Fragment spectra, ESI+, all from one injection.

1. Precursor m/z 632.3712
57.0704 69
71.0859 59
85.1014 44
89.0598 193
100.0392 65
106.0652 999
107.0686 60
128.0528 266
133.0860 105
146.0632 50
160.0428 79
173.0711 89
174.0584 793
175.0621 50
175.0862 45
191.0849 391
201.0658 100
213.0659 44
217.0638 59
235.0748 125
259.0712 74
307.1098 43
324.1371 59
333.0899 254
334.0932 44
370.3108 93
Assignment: By mass alone: 133.0860 C6H13O3+, 106.0652 C7H8N+, 100.0392 C4H6NO2+, 89.0598 C4H9O2+, 71.0859 C5H11+, 57.0704 C4H9+. Often a marker: 89.0598 (polyethylene glycol unit); isomers are possible. Formula: undetermined. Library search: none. Retention time: 295 s.

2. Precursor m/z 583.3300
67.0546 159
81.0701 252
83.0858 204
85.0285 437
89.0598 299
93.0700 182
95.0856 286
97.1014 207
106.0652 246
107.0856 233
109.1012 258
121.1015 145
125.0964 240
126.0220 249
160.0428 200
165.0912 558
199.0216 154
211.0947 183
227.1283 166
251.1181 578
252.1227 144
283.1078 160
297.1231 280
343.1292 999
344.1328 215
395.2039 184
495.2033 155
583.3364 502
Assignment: By mass alone: 125.0964 C8H13O+, 121.1015 C9H13+, 109.1012 C8H13+, 107.0856 C8H11+, 106.0652 C7H8N+, 97.1014 C7H13+, 95.0856 C7H11+, 93.0700 C7H9+, 89.0598 C4H9O2+, 85.0285 C4H5O2+, 83.0858 C6H11+, 81.0701 C6H9+, 67.0546 C5H7+. Often a marker: 89.0598 (polyethylene glycol unit); isomers are possible. Formula: undetermined. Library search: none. Retention time: 210 s.

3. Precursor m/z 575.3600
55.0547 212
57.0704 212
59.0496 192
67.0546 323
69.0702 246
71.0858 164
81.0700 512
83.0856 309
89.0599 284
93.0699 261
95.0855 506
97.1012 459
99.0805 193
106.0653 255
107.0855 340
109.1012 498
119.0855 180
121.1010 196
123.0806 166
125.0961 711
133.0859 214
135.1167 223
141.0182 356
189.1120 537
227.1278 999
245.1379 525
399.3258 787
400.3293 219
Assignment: By mass alone: 135.1167 C10H15+, 133.0859 C6H13O3+, 125.0961 C8H13O+, 123.0806 C8H11O+, 121.1010 C9H13+, 119.0855 C9H11+, 109.1012 C8H13+, 107.0855 C8H11+, 106.0653 C7H8N+, 99.0805 C6H11O+, 97.1012 C7H13+, 95.0855 C7H11+, 93.0699 C7H9+, 89.0599 C4H9O2+, 83.0856 C6H11+, 81.0700 C6H9+, 71.0858 C5H11+, 69.0702 C5H9+, 67.0546 C5H7+, 59.0496 C3H7O+, 57.0704 C4H9+, 55.0547 C4H7+. Often a marker: 133.0859 (polyethylene glycol unit), 89.0599 (polyethylene glycol unit); isomers are possible. Formula: undetermined. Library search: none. Retention time: 240 s.

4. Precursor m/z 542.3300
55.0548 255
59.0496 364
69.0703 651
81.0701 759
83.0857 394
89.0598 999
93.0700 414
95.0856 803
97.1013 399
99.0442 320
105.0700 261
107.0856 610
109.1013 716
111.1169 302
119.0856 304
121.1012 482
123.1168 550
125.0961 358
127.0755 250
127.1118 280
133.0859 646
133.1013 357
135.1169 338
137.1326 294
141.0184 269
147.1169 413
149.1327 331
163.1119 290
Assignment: By mass alone: 163.1119 C11H15O+, 149.1327 C11H17+, 147.1169 C11H15+, 137.1326 C10H17+, 135.1169 C10H15+, 133.1013 C10H13+, 133.0859 C6H13O3+, 127.1118 C8H15O+, 127.0755 C7H11O2+, 125.0961 C8H13O+, 123.1168 C9H15+, 121.1012 C9H13+, 119.0856 C9H11+, 111.1169 C8H15+, 109.1013 C8H13+, 107.0856 C8H11+, 105.0700 C8H9+, 99.0442 C5H7O2+, 97.1013 C7H13+, 95.0856 C7H11+, 93.0700 C7H9+, 89.0598 C4H9O2+, 83.0857 C6H11+, 81.0701 C6H9+, 69.0703 C5H9+, 59.0496 C3H7O+, 55.0548 C4H7+. Often a marker: 133.0859 (polyethylene glycol unit), 89.0598 (polyethylene glycol unit); isomers are possible. Formula candidates: C28H48NO9+, score 0.10. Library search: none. Retention time: 207 s.

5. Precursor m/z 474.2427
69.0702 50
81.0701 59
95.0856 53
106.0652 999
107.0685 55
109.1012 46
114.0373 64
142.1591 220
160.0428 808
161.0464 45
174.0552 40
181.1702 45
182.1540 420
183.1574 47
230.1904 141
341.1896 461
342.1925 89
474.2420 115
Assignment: By mass alone: 142.1591 C9H20N+, 106.0652 C7H8N+, 95.0856 C7H11+, 81.0701 C6H9+. Formula candidates: C25H36N3O4S+, score 0.26. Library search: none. Retention time: 255 s.

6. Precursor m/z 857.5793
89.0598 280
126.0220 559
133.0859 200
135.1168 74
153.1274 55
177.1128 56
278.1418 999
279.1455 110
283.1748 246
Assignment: By mass alone: 135.1168 C10H15+, 89.0598 C4H9O2+. Often a marker: 89.0598 (polyethylene glycol unit); isomers are possible. Formula: undetermined. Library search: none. Retention time: 297 s.

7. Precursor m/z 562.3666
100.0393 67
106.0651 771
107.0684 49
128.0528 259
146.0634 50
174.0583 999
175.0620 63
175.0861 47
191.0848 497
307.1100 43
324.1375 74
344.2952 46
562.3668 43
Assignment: By mass alone: 106.0651 C7H8N+, 100.0393 C4H6NO2+. Formula: undetermined. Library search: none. Retention time: 299 s.

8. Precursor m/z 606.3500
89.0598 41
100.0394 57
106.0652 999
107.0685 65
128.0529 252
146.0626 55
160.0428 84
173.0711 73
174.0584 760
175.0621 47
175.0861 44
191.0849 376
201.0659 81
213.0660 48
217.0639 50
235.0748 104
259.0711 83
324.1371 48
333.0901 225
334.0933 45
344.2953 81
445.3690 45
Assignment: By mass alone: 106.0652 C7H8N+, 100.0394 C4H6NO2+. Formula: undetermined. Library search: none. Retention time: 294 s.

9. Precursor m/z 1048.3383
106.0652 999 C7H8N+
107.0682 41
160.0428 179 C6H10NO2S+
163.0869 95 C9H11N2O+
173.0712 79 C10H9N2O+
191.0817 107
201.0658 102
208.1079 80
217.0641 95
248.1026 47
251.1178 78
259.0711 77
333.0902 217
336.1342 51
Assignment: Tentatively CC1(C)SC(C(NC(=O)C(N)c2ccccc2)C(=O)NC(C(=O)NC(C(=O)NC(C(=O)NC2C(=O)N3C2SC(C)(C)C3C(=O)O)c2ccccc2)C2NC(C(=O)O)C(C)(C)S2)c2ccccc2)NC1C(=O)O or a related isomer (C48H57N9O12S3, [M+H]+). Likely class: Peptidomimetics. Confidence 0.69. Retention time: 196 s.
Chance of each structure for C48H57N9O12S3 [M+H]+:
CC1(C)SC(C(NC(=O)C(N)c2ccccc2)C(=O)NC(C(=O)NC(C(=O)NC(C(=O)NC2C(=O)N3C2SC(C)(C)C3C(=O)O)c2ccccc2)C2NC(C(=O)O)C(C)(C)S2)c2ccccc2)NC1C(=O)O 0.69
none of these 0.31

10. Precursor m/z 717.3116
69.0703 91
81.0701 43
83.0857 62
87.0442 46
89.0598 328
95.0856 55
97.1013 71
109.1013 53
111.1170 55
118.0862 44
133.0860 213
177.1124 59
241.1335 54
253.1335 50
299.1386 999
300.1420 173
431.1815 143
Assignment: By mass alone: 133.0860 C6H13O3+, 111.1170 C8H15+, 109.1013 C8H13+, 97.1013 C7H13+, 95.0856 C7H11+, 89.0598 C4H9O2+, 83.0857 C6H11+, 69.0703 C5H9+. Often a marker: 133.0860 (polyethylene glycol unit), 89.0598 (polyethylene glycol unit); isomers are possible. Formula: undetermined. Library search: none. Retention time: 215 s.

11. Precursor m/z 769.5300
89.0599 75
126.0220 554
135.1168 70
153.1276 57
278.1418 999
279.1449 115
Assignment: By mass alone: 153.1276 C10H17O+, 135.1168 C10H15+, 89.0599 C4H9O2+. Formula: undetermined. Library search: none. Retention time: 300 s.

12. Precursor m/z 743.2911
81.0702 41 C6H9+
87.0443 42 C4H7O2+
89.0598 164
95.0853 47 C7H11+
97.0285 178 C5H5O2+
107.0857 44 C8H11+
125.0960 51 C8H13O+
133.0859 95
225.1028 42 C14H13N2O+
227.1178 291 C14H15N2O+
239.1185 83 C15H15N2O+
241.1336 458 C15H17N2O+
242.1367 60
253.1336 79 C16H17N2O+
267.1130 60 C16H15N2O2+
269.1282 66 C16H17N2O2+
271.1439 51 C16H19N2O2+
281.1283 289 C17H17N2O2+
282.1331 46
287.1385 140 C16H19N2O3+
297.1233 51 C17H17N2O3+
299.1386 999 C17H19N2O3+
300.1419 155
321.2410 45
415.1502 124 C21H23N2O7+
439.1517 54 C23H23N2O7+
457.1610 922 C23H25N2O8+
458.1648 225
Assignment: Best ion formula, uncertain: C39H43N4O11+. Likely class: Tetrapyrroles and derivatives. Confidence 0.77. Retention time: 208 s.

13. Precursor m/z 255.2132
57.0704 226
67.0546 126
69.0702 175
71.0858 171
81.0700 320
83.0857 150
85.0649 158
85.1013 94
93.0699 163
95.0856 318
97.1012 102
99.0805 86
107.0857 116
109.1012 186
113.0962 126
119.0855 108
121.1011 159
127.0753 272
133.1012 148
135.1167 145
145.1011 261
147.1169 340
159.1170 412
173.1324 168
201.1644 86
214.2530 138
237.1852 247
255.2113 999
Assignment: By mass alone: 109.1012 C8H13+, 97.1012 C7H13+, 95.0856 C7H11+, 85.1013 C6H13+, 83.0857 C6H11+, 81.0700 C6H9+, 71.0858 C5H11+, 69.0702 C5H9+, 67.0546 C5H7+, 57.0704 C4H9+. Formula: undetermined. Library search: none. Retention time: 227 s.

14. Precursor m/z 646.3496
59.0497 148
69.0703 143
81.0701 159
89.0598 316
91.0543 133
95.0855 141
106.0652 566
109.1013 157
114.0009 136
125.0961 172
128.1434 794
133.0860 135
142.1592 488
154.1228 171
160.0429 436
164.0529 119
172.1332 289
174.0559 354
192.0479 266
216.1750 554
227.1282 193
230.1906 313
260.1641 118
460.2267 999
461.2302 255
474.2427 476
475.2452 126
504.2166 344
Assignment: By mass alone: 154.1228 C9H16NO+, 142.1592 C9H20N+, 133.0860 C6H13O3+, 128.1434 C8H18N+, 109.1013 C8H13+, 106.0652 C7H8N+, 95.0855 C7H11+, 91.0543 C7H7+, 89.0598 C4H9O2+, 81.0701 C6H9+, 69.0703 C5H9+, 59.0497 C3H7O+. Often a marker: 89.0598 (polyethylene glycol unit); isomers are possible. Formula: undetermined. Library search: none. Retention time: 209 s.

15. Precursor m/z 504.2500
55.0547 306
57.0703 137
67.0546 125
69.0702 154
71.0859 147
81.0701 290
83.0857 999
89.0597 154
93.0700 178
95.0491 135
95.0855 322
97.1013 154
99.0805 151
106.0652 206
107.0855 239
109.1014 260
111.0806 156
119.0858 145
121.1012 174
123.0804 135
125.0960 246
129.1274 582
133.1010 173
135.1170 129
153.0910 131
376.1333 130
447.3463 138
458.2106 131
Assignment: By mass alone: 135.1170 C10H15+, 133.1010 C10H13+, 121.1012 C9H13+, 119.0858 C9H11+, 111.0806 C7H11O+, 109.1014 C8H13+, 107.0855 C8H11+, 106.0652 C7H8N+, 99.0805 C6H11O+, 97.1013 C7H13+, 95.0855 C7H11+, 95.0491 C6H7O+, 93.0700 C7H9+, 89.0597 C4H9O2+, 83.0857 C6H11+, 81.0701 C6H9+, 71.0859 C5H11+, 69.0702 C5H9+, 67.0546 C5H7+, 57.0703 C4H9+, 55.0547 C4H7+. Often a marker: 89.0597 (polyethylene glycol unit); isomers are possible. Formula candidates: C27H39NO6P+, score 0.11. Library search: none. Retention time: 243 s.

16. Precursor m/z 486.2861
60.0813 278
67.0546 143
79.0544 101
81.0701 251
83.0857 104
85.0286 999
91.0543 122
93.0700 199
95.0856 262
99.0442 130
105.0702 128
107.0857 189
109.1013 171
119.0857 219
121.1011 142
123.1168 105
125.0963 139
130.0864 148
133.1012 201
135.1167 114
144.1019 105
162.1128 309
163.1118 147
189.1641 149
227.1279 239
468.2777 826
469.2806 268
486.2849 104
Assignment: By mass alone: 163.1118 C11H15O+, 162.1128 C7H16NO3+, 144.1019 C7H14NO2+, 135.1167 C10H15+, 133.1012 C10H13+, 130.0864 C6H12NO2+, 125.0963 C8H13O+, 123.1168 C9H15+, 121.1011 C9H13+, 119.0857 C9H11+, 109.1013 C8H13+, 107.0857 C8H11+, 105.0702 C8H9+, 99.0442 C5H7O2+, 95.0856 C7H11+, 93.0700 C7H9+, 91.0543 C7H7+, 85.0286 C4H5O2+, 83.0857 C6H11+, 81.0701 C6H9+, 79.0544 C6H7+, 67.0546 C5H7+, 60.0813 C3H10N+. Often a marker: 85.0286 (the acylcarnitine marker); isomers are possible. Formula candidates: C25H44NO6S+, score 0.24. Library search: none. Retention time: 218 s.

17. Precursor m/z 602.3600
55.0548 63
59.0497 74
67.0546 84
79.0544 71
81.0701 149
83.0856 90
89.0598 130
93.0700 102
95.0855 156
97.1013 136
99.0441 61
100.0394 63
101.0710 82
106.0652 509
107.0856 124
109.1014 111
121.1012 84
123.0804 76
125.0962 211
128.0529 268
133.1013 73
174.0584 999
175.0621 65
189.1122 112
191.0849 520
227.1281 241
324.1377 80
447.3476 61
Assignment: By mass alone: 133.1013 C10H13+, 125.0962 C8H13O+, 123.0804 C8H11O+, 121.1012 C9H13+, 109.1014 C8H13+, 107.0856 C8H11+, 106.0652 C7H8N+, 101.0710 C4H9N2O+, 100.0394 C4H6NO2+, 99.0441 C5H7O2+, 97.1013 C7H13+, 95.0855 C7H11+, 93.0700 C7H9+, 89.0598 C4H9O2+, 83.0856 C6H11+, 81.0701 C6H9+, 79.0544 C6H7+, 67.0546 C5H7+, 59.0497 C3H7O+, 55.0548 C4H7+. Formula candidates: C27H56NO11S+, score 0.13. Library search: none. Retention time: 237 s.

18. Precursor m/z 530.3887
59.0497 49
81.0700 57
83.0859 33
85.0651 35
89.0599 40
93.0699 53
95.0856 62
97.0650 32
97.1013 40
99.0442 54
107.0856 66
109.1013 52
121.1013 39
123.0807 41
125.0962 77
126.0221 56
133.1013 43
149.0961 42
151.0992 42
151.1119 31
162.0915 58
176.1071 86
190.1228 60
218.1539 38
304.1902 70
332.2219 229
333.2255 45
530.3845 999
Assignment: By mass alone: 151.1119 C10H15O+, 149.0961 C10H13O+, 133.1013 C10H13+, 125.0962 C8H13O+, 123.0807 C8H11O+, 121.1013 C9H13+, 109.1013 C8H13+, 107.0856 C8H11+, 99.0442 C5H7O2+, 97.1013 C7H13+, 97.0650 C6H9O+, 95.0856 C7H11+, 93.0699 C7H9+, 89.0599 C4H9O2+, 85.0651 C5H9O+, 83.0859 C6H11+, 81.0700 C6H9+, 59.0497 C3H7O+. Often a marker: 89.0599 (polyethylene glycol unit); isomers are possible. Formula: undetermined. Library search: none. Retention time: 212 s.

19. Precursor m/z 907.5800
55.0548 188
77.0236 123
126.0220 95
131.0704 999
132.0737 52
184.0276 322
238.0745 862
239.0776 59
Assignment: By mass alone: 131.0704 C6H11O3+, 77.0236 C2H5O3+, 55.0548 C4H7+. Formula: undetermined. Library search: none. Retention time: 220 s.

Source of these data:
Source: Homo sapiens
MS platform: Q Exactive
Study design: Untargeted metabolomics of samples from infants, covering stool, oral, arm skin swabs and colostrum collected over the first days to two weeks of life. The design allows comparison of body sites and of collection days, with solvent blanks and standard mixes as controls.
Sample metadata: method: C18 reverse phase, positive ESI, Q Exactive; time: day 5; material: feces; extract: ethanol-water (9:1)
